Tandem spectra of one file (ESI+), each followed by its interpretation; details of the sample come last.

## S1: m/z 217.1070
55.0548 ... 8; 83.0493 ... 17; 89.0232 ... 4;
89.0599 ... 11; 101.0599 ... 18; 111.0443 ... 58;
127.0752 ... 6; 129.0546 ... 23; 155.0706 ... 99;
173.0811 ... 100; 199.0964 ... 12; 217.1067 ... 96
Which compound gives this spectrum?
[M+H]+ of C10H16O5; best candidate, uncertain: Lactone G (AA-DEG), O=C1CCCCC(=O)OCCOCCO1. Estimated probability 0.62. It comes off at 163 s.
Annotated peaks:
- 217.1067 C10H17O5+ (precursor)
- 199.0964 C10H15O4+
- 173.0811 C8H13O4+
- 155.0706 C8H11O3+
- 129.0546 C6H9O3+
- 127.0752 C7H11O2+
- 111.0443 C6H7O2+
- 101.0599 C5H9O2+
- 89.0599 C4H9O2+
- 89.0232 C3H5O3+
- 83.0493 C5H7O+
- 55.0548 C4H7+
Chance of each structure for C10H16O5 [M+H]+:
- Lactone G (AA-DEG), O=C1CCCCC(=O)OCCOCCO1 (62%)
- something else (38%)

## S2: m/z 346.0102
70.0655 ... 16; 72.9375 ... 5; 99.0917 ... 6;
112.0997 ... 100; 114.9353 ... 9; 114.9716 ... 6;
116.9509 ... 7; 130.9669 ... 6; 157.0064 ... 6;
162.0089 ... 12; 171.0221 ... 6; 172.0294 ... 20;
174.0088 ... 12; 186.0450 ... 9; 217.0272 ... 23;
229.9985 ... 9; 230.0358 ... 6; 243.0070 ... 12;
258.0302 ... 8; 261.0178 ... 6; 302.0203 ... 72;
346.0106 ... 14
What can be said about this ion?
Likely iron adduct ion: FeC10H14N2O8+. This scan alone may not settle the call. Estimated probability 0.70. It comes off at 161 s.

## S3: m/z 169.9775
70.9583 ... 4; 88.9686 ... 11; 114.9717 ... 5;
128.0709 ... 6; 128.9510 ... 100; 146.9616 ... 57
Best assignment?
Likely inorganic or metal-containing ion. Estimated probability 0.80. It comes off at 163 s.

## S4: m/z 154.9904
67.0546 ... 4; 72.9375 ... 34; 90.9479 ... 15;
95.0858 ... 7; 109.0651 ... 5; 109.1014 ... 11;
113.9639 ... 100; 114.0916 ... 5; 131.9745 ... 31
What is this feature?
Likely iron adduct ion: FeC4H7N2O+. Estimated probability 0.96. It comes off at 161 s.

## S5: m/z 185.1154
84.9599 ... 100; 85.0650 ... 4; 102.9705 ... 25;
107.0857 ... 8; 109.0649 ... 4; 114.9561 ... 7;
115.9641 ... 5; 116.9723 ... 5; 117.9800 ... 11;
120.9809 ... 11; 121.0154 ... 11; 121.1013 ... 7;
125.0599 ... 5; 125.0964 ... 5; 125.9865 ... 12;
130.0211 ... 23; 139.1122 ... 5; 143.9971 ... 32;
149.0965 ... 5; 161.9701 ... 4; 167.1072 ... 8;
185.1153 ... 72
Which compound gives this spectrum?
By mass alone: 125.0599 C7H9O2+, 121.1013 C9H13+, 107.0857 C8H11+. It comes off at 162 s.

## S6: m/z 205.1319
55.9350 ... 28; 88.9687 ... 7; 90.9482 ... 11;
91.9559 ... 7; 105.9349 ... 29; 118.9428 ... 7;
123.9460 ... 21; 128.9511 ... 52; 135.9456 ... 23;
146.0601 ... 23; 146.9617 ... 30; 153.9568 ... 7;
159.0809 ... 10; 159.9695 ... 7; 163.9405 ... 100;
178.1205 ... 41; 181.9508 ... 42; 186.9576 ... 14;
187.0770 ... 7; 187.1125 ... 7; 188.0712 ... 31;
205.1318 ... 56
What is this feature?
Likely inorganic or metal-containing ion. This scan alone may not settle the call. Estimated probability 0.78. It comes off at 163 s.

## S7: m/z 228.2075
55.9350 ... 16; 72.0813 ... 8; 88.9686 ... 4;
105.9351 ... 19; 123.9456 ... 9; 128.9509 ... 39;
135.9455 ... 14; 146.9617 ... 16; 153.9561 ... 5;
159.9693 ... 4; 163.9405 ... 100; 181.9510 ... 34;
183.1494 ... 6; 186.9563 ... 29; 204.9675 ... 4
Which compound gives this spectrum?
Likely inorganic or metal-containing ion. This scan alone may not settle the call. Estimated probability 0.78. It comes off at 160 s.

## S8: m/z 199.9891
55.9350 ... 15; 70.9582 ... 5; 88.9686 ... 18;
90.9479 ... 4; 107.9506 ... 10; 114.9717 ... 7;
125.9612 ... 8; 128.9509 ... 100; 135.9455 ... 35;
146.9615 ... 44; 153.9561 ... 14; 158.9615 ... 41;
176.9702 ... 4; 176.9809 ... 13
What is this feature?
Likely inorganic or metal-containing ion. Estimated probability 0.80. It comes off at 160 s.

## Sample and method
Organism or sample type: Mus musculus
MS platform: Q Exactive
Preparation in this study: Microflow LC on a Q Exactive.
Study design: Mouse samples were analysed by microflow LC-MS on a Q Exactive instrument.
This injection: method: microflow LC, Q Exactive
Dataset: 07192021 samples QE data
MassIVE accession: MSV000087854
